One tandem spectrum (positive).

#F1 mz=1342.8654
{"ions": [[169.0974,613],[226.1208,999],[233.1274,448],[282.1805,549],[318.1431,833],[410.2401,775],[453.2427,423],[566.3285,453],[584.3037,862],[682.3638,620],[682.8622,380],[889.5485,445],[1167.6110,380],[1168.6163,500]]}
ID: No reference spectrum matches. No formula scored well. Low-mass fragments fit 169.0974 C8H13N2O2+. tR 4.8 min.

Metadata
Species: Homo sapiens
Mass spectrometer: maXis
Study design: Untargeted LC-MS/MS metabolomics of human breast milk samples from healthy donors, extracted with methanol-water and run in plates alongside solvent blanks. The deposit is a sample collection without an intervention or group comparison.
Sample metadata: material: breast milk; clinical group: healthy; extract: methanol-water (4:1); method: positive ESI, C18 RP-UPLC, maXis Impact, 5 uL injection
Repository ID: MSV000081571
